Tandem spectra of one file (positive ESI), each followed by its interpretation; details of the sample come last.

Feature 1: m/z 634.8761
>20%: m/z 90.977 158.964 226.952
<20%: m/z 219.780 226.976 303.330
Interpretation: Likely inorganic or metal-containing ion. Confidence 0.80. Elutes at 13.1 min.

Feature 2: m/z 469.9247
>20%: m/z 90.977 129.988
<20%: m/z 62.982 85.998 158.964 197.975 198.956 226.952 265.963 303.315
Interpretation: Likely inorganic or metal-containing ion. Confidence 0.80. Elutes at 13.1 min.

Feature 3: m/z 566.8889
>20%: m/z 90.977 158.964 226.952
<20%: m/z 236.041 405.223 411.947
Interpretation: Likely inorganic or metal-containing ion. Confidence 0.80. Elutes at 13.2 min.

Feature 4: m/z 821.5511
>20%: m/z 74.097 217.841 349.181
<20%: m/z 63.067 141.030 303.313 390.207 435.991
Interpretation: By mass alone: 141.030 C5H5N2O3+, 74.097 C4H12N+. Elutes at 13.2 min.

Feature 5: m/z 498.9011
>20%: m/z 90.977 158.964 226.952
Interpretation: Likely salt cluster ion: C7H3O10F6Na6+. Confidence 0.96. Elutes at 13.2 min.

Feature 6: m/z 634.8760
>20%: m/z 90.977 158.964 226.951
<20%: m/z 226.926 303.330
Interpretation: Likely inorganic or metal-containing ion. Confidence 0.80. Elutes at 13.2 min.

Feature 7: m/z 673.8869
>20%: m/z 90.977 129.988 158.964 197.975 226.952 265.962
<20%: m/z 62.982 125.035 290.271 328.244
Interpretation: Likely inorganic or metal-containing ion. Confidence 0.80. Elutes at 13.2 min.

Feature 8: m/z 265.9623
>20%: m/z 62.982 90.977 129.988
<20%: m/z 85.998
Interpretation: Likely inorganic or metal-containing ion. Confidence 0.80. Elutes at 13.3 min.

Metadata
Mass spectrometer: Q Exactive HF
Run type: blank
Dataset: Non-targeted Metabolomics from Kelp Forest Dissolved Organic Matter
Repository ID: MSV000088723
